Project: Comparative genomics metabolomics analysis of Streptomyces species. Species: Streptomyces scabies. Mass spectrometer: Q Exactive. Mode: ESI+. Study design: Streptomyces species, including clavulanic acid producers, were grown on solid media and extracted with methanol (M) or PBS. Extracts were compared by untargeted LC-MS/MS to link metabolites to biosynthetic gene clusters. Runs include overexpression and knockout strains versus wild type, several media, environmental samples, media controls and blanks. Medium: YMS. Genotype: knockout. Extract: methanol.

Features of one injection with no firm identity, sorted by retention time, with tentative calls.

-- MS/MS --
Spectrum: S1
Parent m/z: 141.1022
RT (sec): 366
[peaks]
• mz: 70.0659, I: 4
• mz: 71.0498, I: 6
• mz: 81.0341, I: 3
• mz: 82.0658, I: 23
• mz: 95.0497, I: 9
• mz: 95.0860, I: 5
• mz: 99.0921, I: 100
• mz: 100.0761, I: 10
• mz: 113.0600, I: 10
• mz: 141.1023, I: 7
Ion C7H13N2O+, likely [M+H]+ of C7H12N2O; structure open.
Structure candidates for C7H12N2O [M+H]+, most likely first: N-(4-cyanobutyl)acetamide, CC(=O)NCCCCC#N (45%); other (55%)
Peak formulas, by exact mass: 71.0498 C4H7O+ (C3H6N2 lost); 82.0658 C5H8N+ (C2H5NO lost); 95.0497 C6H7O+ (CH6N2 lost); 99.0921 C5H11N2+ (C2H2O lost); 100.0761 C5H10NO+ (C2H3N lost); 141.1023 C7H13N2O+ (precursor)

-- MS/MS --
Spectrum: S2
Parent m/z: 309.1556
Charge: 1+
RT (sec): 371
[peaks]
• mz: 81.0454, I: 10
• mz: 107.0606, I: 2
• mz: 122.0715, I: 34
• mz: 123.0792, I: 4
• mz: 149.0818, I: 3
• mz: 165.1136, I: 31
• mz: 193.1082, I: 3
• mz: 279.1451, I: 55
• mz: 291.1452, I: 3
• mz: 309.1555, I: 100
Tentative composition C14H21N4O4+.
Peak formulas, by exact mass: 81.0454 C4H5N2+; 107.0606 C6H7N2+; 122.0715 C6H8N3+; 165.1136 C8H13N4+; 193.1082 C9H13N4O+; 279.1451 C13H19N4O3+ (CH2O lost); 291.1452 C14H19N4O3+ (H2O lost); 309.1555 C14H21N4O4+ (precursor)

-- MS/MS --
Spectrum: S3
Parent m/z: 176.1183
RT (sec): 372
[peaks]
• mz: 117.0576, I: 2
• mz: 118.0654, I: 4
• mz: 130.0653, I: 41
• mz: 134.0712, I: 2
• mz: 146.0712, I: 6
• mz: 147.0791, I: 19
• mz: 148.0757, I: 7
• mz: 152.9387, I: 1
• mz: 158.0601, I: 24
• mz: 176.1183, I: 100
Ion C10H14N3+, likely [M+H]+ of C10H13N3; structure open.
Peak formulas, by exact mass: 118.0654 C8H8N+ (C2H6N2 lost); 130.0653 C9H8N+ (CH6N2 lost); 134.0712 C7H8N3+ (C3H6 lost); 146.0712 C8H8N3+ (C2H6 lost); 147.0791 C8H9N3+•; 176.1183 C10H14N3+ (precursor)

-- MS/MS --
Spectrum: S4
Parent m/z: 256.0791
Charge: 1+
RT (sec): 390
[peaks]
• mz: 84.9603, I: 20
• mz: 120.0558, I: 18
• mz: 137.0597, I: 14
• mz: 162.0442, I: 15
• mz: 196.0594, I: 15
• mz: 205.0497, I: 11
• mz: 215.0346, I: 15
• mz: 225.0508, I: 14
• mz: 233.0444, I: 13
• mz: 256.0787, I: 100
Tentative composition C9H15NNaO6+. Another ion of the same compound would help confirm this.

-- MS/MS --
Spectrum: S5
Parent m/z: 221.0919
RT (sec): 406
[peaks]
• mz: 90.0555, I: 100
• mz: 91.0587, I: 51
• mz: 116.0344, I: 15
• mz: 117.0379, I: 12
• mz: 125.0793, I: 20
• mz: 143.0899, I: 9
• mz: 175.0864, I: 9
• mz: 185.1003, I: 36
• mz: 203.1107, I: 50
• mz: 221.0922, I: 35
Tentative composition C11H13N2O3+. The call may need more than this one scan.

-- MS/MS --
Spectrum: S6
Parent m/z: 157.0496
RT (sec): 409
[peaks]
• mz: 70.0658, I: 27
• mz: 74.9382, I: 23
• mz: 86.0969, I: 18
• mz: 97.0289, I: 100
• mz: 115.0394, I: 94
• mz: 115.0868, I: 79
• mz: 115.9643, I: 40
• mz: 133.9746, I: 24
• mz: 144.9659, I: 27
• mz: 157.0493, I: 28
Mass differences fit C2H2O to 115.0394, C2H4O2 to 97.0289. Fragments with one fitting formula: 115.0394 C5H7O3+, 97.0289 C5H5O2+.

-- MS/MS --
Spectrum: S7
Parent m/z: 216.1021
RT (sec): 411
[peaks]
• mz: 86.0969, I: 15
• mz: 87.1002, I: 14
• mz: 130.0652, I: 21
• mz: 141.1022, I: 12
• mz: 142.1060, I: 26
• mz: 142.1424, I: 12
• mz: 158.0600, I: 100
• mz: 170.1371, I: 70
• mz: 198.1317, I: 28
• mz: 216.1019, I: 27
The ion is C13H14NO2+.

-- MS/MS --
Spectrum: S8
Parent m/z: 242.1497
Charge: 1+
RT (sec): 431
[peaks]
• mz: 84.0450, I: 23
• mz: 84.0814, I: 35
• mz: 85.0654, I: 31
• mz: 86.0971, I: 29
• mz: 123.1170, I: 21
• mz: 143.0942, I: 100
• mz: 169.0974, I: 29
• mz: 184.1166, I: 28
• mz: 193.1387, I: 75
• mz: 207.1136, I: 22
Ion C11H20N3O3+, likely [M+H]+ of C11H19N3O3; structure open. This scan alone may not settle the call.
Structure candidates for C11H19N3O3 [M+H]+, most likely first: CC(=O)NCCCCC1NC(=O)C(C)NC1=O (in silico) (14%); CCN1C(=O)NC(CCCCNC(C)=O)C1=O (4%); other (82%)
Peak formulas, by exact mass: 84.0450 C4H6NO+; 84.0814 C5H10N+; 85.0654 C5H9O+; 86.0971 C5H12N+; 123.1170 C9H15+; 169.0974 C8H13N2O2+ (C3H7NO lost); 207.1136 C11H15N2O2+ (H2O + NH3 lost)

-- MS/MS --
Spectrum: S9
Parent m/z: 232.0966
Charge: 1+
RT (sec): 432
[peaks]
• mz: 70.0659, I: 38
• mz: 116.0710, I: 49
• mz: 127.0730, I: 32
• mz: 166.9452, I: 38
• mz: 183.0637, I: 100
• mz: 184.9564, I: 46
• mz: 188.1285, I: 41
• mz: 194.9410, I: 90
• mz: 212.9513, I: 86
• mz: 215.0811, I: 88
Fragments with one fitting formula: 116.0710 C5H10NO2+.

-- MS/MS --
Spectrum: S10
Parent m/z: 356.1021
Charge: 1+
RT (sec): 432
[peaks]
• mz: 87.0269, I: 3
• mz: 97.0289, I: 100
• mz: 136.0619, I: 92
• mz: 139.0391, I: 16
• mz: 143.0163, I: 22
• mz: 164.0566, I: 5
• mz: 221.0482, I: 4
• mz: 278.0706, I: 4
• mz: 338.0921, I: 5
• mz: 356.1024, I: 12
Ranked ion formulas (unconfirmed): C13H18N5O5S+ (score 0.72, explains 100%). Top candidate: [M+H]+ of C13H17N5O5S. Under C13H18N5O5S+: peaks explained: 338.0921 C13H16N5O4S+, 278.0706 C11H12N5O2S+, 143.0163 C6H7O2S+, 139.0391 C7H7O3+, 136.0619 C5H6N5+, 97.0289 C5H5O2+.

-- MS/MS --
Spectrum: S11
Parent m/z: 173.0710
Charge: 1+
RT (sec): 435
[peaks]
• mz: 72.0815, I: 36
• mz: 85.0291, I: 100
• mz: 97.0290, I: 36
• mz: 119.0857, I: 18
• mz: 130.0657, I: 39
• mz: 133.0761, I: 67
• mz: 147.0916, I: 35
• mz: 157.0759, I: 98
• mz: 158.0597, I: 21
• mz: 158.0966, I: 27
The ion is C10H9N2O+. This scan alone may not settle the call. Some main peaks are unassigned, so the spectrum may be mixed.

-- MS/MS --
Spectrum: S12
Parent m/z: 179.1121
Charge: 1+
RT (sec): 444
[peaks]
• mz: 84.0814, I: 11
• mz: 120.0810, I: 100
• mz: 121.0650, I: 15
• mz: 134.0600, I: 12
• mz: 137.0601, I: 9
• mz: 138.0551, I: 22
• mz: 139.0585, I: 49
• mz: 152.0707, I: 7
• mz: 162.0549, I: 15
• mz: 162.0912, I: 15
No annotation.

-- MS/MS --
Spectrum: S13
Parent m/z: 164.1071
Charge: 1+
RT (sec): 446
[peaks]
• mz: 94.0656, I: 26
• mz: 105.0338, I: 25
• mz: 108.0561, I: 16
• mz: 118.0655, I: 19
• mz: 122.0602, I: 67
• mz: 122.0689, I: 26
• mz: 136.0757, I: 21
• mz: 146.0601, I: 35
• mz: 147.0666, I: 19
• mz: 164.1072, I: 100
Ion C10H14NO+, likely [M+H]+ of C10H13NO; structure open.
Peak formulas, by exact mass: 94.0656 C6H8N+ (C4H6O lost); 105.0338 C7H5O+ (C3H9N lost); 118.0655 C8H8N+ (C2H6O lost); 122.0602 C7H8NO+ (C3H6 lost); 136.0757 C8H10NO+ (C2H4 lost); 164.1072 C10H14NO+ (precursor)

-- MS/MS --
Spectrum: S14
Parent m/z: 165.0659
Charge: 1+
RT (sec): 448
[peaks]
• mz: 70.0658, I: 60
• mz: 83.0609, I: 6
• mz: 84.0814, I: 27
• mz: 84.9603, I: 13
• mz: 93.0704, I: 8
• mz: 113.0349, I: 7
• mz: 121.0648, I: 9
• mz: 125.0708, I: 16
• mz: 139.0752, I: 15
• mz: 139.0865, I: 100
Tentative composition C8H9N2O2+. Some main peaks are unassigned, so the spectrum may be mixed.

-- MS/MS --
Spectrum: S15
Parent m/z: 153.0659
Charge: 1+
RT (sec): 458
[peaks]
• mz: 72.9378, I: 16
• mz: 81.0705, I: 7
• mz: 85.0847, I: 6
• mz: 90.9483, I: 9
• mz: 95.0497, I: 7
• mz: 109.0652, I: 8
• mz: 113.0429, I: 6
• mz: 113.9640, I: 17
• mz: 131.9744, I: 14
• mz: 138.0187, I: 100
Tentative composition C7H9N2O2+. Some main peaks are unassigned, so the spectrum may be mixed.

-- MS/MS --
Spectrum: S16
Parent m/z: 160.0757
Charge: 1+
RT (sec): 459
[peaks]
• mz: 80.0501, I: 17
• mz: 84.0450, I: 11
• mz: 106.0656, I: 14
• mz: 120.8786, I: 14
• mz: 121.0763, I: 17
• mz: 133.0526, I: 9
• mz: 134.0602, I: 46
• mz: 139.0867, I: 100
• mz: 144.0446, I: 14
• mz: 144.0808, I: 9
Tentative composition C10H10NO+. Some main peaks are unassigned, so the spectrum may be mixed.

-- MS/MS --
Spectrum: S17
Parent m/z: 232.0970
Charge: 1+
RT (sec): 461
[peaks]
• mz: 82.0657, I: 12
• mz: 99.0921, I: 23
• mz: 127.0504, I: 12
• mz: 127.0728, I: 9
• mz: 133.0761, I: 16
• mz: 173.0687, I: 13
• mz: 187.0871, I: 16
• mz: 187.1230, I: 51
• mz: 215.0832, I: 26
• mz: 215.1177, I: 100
Tentative composition C13H14NO3+. The call may need more than this one scan. Some main peaks are unassigned, so the spectrum may be mixed.

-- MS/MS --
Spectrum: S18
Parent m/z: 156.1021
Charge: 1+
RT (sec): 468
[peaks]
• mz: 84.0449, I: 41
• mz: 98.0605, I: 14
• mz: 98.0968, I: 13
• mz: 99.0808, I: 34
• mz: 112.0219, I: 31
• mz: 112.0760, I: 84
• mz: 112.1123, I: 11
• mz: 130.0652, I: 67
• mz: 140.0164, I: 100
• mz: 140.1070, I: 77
The ion is C8H14NO2+.

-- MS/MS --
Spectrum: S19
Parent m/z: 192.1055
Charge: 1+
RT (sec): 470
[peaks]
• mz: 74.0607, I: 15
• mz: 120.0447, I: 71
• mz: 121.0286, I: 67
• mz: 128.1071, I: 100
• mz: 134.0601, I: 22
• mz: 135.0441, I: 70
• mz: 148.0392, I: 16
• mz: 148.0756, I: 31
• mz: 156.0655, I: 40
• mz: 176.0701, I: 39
Fragments with one fitting formula: 128.1071 C7H14NO+.

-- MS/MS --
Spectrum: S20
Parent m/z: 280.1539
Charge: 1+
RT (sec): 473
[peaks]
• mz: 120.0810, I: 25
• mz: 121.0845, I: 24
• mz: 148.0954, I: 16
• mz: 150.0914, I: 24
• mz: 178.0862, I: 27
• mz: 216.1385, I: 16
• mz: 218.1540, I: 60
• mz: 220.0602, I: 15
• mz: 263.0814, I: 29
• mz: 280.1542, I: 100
Tentative composition C15H22NO4+.
Peak formulas, by exact mass: 120.0810 C8H10N+; 150.0914 C9H12NO+; 178.0862 C10H12NO2+; 216.1385 C14H18NO+ (CH2O2 + H2O lost); 218.1540 C14H20NO+ (CH2O3 lost); 280.1542 C15H22NO4+ (precursor)

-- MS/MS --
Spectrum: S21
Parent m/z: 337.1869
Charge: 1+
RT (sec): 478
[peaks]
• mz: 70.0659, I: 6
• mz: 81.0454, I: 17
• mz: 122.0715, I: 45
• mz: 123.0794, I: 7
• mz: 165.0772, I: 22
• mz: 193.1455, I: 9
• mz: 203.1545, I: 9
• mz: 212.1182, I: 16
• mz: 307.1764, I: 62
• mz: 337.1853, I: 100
Mass differences fit CH2O to 307.1764. Fragments with one fitting formula: 122.0715 C6H8N3+. Ranked ion formulas (unconfirmed): C16H25N4O4+ (score 0.41, explains 79%).

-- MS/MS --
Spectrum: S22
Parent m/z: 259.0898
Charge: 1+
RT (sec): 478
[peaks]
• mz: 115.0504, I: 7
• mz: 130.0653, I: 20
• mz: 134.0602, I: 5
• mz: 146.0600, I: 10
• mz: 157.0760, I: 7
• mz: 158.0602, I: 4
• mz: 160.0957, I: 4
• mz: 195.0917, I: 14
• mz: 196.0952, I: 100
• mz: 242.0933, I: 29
Fragments with one fitting formula: 157.0760 C10H9N2+, 146.0600 C9H8NO+, 130.0653 C9H8N+, 115.0504 C4H7N2O2+. Often a marker: 130.0653 (indole methylene); isomers are possible.

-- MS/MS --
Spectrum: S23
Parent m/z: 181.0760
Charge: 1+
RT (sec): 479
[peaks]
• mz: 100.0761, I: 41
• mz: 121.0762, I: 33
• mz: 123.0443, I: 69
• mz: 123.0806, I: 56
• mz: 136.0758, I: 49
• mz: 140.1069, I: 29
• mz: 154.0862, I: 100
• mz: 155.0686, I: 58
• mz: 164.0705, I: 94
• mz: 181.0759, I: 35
Tentative composition C12H9N2+. Another ion of the same compound would help confirm this. Some main peaks are unassigned, so the spectrum may be mixed.

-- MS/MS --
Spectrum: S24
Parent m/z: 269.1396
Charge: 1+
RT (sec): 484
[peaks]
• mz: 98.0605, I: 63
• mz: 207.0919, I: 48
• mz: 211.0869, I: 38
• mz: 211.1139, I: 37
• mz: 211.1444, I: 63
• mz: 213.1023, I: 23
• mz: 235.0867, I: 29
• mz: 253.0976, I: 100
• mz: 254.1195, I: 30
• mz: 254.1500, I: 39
Fragments with one fitting formula: 98.0605 C5H8NO+.

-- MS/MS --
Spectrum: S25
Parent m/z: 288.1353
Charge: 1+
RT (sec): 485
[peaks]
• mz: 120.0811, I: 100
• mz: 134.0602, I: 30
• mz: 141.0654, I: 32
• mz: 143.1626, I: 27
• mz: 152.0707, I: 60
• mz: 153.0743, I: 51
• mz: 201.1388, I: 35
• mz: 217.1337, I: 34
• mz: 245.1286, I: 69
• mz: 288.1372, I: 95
Fragments with one fitting formula: 152.0707 C8H10NO2+, 120.0811 C8H10N+. Often a marker: 120.0811 (phenylalanine immonium); isomers are possible.

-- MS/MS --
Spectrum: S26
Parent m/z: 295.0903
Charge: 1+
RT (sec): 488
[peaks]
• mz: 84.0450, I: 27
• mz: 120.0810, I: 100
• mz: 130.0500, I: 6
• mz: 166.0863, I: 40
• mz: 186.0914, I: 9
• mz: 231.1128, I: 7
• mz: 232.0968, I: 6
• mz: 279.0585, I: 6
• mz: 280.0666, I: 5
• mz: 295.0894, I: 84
Fragments with one fitting formula: 130.0500 C5H8NO3+, 84.0450 C4H6NO+. Often a marker: 84.0450 (glutamate or glutamine fragment); isomers are possible.

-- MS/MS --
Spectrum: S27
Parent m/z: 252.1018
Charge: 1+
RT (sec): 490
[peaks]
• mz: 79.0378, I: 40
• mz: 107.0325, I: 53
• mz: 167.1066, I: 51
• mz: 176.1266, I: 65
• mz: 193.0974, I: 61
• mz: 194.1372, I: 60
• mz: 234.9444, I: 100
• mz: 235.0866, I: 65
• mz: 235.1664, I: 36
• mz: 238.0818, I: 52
Tentative composition C16H14NO2+. Another ion of the same compound would help confirm this. Some main peaks are unassigned, so the spectrum may be mixed.

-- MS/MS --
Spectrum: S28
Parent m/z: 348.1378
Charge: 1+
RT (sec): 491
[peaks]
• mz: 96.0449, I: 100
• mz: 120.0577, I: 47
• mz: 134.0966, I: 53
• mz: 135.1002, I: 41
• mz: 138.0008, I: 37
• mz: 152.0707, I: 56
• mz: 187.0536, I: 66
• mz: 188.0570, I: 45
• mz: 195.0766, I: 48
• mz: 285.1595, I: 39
Ranked ion formulas (unconfirmed): C17H22N3O3S+ (score 0.68, explains 69%). Top candidate: [M+H]+ of C17H21N3O3S. Under C17H22N3O3S+: main product ions: 285.1595 C17H21N2O2+, 195.0766 C9H11N2O3+, 152.0707 C8H10NO2+, 138.0008 C6H4NOS+, 134.0966 C9H12N+, 96.0449 C5H6NO+.

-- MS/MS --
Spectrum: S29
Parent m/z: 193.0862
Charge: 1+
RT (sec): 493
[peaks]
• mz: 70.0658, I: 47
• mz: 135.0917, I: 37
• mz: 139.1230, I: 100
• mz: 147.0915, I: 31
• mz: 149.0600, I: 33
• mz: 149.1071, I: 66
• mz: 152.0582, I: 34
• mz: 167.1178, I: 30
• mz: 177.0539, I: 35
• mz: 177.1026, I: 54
Fragments with one fitting formula: 147.0915 C9H11N2+, 135.0917 C8H11N2+.

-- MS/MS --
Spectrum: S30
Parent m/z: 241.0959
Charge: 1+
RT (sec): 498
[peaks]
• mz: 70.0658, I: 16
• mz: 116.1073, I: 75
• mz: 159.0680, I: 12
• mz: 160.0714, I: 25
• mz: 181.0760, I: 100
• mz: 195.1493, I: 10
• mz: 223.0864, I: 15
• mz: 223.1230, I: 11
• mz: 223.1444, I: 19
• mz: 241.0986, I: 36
Mass differences fit H2O to 223.0864, C2H4O2 to 181.0760. Fragments with one fitting formula: 116.1073 C6H14NO+.
